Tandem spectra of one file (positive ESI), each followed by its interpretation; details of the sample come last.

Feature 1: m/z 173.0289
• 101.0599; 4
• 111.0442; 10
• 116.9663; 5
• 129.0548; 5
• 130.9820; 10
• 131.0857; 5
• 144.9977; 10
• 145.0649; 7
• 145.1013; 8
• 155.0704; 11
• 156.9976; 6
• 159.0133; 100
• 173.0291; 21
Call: Losses from the precursor: C2H4 to 144.9977, C3H6 to 130.9820. No formula scored well. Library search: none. RT 16.4 min.

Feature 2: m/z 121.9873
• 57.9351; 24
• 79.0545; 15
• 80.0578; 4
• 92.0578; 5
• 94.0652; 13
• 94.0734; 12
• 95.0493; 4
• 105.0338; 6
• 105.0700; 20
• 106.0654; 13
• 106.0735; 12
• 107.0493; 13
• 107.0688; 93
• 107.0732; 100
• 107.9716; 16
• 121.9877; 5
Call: No formula scored well. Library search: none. RT 16.4 min.

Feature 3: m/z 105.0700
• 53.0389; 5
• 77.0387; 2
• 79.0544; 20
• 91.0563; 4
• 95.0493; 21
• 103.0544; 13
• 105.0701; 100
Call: Composition C8H9+; not identified further. RT 16.4 min.

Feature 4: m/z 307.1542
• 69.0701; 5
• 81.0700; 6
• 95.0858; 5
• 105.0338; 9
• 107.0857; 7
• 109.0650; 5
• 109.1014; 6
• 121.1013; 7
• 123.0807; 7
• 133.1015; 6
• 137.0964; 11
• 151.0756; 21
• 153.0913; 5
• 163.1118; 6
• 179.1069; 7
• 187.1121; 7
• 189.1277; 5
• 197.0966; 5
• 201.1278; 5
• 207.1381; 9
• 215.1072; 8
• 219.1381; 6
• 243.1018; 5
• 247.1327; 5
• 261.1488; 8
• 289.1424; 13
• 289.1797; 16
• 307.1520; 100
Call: Losses from the precursor: CH2O2 to 261.1488, C2H4O2 to 247.1327. Fragments with one fitting formula: 137.0964 C9H13O+, 133.1015 C10H13+, 123.0807 C8H11O+, 121.1013 C9H13+, 109.1014 C8H13+, 109.0650 C7H9O+, 107.0857 C8H11+, 95.0858 C7H11+, 81.0700 C6H9+, 69.0701 C5H9+. No formula scored well. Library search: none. RT 16.4 min.

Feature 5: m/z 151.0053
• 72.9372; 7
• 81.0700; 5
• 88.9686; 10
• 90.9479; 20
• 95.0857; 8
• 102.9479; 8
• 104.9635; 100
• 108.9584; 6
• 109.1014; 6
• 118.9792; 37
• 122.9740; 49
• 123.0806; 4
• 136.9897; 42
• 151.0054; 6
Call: Reads as inorganic or metal-containing ion. RT 16.4 min.

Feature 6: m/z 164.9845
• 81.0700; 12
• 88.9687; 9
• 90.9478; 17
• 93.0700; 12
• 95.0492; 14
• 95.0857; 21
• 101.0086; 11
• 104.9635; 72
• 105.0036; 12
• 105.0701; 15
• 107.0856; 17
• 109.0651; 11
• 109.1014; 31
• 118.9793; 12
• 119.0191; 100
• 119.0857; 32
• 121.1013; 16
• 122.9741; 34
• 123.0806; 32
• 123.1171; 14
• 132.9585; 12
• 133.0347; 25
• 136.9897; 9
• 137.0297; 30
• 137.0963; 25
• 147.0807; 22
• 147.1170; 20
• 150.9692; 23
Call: Losses from the precursor: CH4O to 132.9585, C2H2O to 122.9741, CH2O2 to 118.9793, C2H4O2 to 104.9635. No formula scored well. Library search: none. RT 16.4 min.

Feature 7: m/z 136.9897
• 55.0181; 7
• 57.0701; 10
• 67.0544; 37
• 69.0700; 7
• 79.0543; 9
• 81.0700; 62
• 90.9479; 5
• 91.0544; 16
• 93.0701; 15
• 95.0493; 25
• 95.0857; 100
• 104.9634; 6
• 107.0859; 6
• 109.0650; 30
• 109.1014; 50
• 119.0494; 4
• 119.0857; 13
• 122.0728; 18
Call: Fragments with one fitting formula: 55.0181 C3H3O+. No formula scored well. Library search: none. RT 16.4 min.

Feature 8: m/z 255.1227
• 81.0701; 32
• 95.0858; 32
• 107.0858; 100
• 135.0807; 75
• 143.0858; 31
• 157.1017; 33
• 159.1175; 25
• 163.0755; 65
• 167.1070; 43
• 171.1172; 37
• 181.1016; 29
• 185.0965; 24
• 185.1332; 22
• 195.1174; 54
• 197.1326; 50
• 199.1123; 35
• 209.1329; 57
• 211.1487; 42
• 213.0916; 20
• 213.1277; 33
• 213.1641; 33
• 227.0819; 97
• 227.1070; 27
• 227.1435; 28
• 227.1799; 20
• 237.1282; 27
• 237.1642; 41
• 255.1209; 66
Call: Tentative composition C13H19O5+. This scan alone may not settle the call. RT 16.5 min.

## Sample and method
Acquired on: Q Exactive HF
Setting: river, Luxembourg monitoring
Method: LC-HRMS Q Exactive HF, positive mode
Extract: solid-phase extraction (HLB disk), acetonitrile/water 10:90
Material: river surface water
Data set: Occurrence and Distribution of Pharmaceuticals and their Transformation Products in Luxembourgish Surface
Accession: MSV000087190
